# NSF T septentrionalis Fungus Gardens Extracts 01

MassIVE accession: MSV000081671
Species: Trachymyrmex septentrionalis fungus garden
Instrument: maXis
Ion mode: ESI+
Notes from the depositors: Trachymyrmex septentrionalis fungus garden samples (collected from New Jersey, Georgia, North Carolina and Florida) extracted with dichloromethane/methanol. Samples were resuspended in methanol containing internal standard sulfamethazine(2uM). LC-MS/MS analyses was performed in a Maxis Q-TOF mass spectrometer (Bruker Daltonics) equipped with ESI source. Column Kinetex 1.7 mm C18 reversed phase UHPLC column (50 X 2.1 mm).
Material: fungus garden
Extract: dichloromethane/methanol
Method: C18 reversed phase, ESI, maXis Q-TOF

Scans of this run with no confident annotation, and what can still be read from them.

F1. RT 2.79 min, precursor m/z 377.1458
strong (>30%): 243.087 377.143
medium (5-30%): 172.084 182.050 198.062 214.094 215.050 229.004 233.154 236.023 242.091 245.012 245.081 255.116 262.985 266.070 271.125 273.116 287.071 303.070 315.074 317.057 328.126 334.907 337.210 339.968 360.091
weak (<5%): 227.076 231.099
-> [M+H]+ of C17H20N4O6; best candidate, uncertain: Riboflavin, Cc1cc2nc3c(=O)[nH]c(=O)nc-3n(CC(O)C(O)C(O)CO)c2cc1C. Class: Pteridines and derivatives. (p = 0.62).
Peak assignments: 198.062 C8H10N2O4+• | 214.094 C9H14N2O4+• | 233.154 C15H21O2+ | 242.091 C13H12N3O2+ | 245.081 C14H13O4+ | 377.143 C17H21N4O6+ (precursor)
Chance of each structure for C17H20N4O6 [M+H]+: 0.62 Riboflavin, Cc1cc2nc3c(=O)[nH]c(=O)nc-3n(CC(O)C(O)C(O)CO)c2cc1C | 0.07 Cc1ccc2c(nc3c(=O)[nH]c(=O)nc-3n2CC(O)C(O)C(O)CO)c1C | 0.31 other

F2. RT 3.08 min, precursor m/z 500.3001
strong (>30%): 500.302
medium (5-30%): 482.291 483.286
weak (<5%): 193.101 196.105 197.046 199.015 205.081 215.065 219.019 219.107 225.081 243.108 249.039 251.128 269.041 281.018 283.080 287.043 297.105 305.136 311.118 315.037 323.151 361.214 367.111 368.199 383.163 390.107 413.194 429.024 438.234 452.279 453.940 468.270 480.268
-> Ion formula probably C29H42NO6+.

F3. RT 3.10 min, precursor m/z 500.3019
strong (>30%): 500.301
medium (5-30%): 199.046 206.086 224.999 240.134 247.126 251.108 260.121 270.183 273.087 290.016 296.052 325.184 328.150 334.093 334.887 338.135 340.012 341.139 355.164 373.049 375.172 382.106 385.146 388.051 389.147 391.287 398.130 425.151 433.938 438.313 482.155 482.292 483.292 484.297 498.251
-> Ion formula probably C29H42NO6+. A better scan would help confirm this. Much of the strong signal is not assigned to this ion.

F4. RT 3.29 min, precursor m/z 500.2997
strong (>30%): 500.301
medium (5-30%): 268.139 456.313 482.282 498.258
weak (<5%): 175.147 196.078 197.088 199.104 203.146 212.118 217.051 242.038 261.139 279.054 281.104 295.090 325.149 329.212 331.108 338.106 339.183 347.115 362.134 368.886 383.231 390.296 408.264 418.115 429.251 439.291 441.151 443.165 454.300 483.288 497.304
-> Ion formula probably C29H42NO6+.

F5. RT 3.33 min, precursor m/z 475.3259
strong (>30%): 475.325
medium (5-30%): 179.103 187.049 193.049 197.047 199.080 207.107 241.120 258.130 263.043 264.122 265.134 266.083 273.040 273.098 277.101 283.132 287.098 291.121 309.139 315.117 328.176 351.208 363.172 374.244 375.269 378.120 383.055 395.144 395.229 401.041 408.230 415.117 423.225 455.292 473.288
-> Ion formula probably C24H44N4NaO4+. This ion alone may not settle the call.

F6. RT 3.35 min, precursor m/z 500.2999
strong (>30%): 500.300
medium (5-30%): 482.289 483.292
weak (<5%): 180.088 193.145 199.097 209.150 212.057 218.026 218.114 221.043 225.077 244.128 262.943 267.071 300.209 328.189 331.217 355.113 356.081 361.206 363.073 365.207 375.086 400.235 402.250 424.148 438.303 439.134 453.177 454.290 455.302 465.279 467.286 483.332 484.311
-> Ion formula probably C29H42NO6+. (p = 0.58).
Peak assignments: 199.097 C10H15O4+ | 221.043 C11H9O5+ | 225.077 C11H13O5+ | 328.189 C20H26NO3+ | 482.289 C29H40NO5+ loss of H2O | 500.300 C29H42NO6+ (precursor)

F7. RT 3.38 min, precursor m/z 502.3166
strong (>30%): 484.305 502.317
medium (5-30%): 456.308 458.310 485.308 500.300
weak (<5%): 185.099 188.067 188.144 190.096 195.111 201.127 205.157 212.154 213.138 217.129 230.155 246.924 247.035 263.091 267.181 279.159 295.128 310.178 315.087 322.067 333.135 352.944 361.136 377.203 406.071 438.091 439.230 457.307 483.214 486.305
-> Ion formula probably C29H44NO6+. A better scan would help confirm this.

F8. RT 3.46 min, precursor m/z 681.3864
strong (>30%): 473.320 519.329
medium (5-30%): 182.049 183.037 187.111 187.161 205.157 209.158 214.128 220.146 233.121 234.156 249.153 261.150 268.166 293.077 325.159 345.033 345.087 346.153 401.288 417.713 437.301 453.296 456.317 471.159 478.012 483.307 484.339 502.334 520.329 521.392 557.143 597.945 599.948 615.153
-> Ion formula probably C36H57O12+. A better scan would help confirm this.

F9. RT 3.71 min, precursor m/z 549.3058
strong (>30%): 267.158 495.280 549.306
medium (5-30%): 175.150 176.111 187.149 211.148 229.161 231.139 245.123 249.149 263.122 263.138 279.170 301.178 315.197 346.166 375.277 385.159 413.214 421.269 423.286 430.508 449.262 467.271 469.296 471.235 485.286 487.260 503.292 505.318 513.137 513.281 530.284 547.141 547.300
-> Ion formula probably C30H45O9+. A better scan would help confirm this.

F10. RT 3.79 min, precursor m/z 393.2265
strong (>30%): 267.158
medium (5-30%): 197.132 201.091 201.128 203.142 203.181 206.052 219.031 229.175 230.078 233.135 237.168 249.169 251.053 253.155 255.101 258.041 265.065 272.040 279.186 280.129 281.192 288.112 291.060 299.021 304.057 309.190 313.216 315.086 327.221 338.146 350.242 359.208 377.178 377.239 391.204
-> Ion formula probably C22H33O6+.

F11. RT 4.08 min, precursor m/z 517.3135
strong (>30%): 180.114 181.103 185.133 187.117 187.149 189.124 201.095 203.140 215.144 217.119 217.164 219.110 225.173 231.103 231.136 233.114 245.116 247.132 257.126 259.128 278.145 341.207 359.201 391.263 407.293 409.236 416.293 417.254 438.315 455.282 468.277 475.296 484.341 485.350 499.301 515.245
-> Ion formula probably C30H45O7+. A better scan would help confirm this.

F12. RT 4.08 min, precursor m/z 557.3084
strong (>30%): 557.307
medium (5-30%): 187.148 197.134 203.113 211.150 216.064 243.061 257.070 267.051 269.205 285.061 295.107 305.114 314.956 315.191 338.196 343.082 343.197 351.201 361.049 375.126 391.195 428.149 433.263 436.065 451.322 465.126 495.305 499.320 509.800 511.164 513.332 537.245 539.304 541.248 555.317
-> Ion formula probably C30H46NaO8+. A better scan would help confirm this.

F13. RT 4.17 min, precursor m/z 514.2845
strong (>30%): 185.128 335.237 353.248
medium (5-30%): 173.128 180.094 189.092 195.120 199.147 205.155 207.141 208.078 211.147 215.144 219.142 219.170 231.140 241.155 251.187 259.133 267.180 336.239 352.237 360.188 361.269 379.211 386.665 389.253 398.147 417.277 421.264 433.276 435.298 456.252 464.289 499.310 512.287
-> Composition C26H44NO7S+; not identified further. A better scan would help confirm this.

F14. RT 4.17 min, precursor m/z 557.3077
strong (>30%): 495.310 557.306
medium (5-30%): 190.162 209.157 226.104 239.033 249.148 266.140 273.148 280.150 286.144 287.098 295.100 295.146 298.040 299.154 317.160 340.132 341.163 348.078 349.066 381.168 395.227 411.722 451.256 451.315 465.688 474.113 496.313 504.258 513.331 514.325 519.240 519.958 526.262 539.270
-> Ion formula probably C30H46NaO8+. A better scan would help confirm this.

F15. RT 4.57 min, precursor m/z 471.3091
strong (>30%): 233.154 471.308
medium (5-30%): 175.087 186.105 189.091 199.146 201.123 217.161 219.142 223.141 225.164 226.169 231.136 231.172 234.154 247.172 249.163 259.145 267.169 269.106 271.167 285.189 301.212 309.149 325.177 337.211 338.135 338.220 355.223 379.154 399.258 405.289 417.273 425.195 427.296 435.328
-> Ion formula probably C29H43O5+. A better scan would help confirm this.

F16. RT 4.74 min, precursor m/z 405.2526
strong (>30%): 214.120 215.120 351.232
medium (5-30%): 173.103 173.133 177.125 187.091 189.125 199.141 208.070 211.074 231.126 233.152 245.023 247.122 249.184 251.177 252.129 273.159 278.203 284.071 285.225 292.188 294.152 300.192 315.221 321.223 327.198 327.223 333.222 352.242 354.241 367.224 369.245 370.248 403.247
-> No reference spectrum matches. Formula: undetermined.
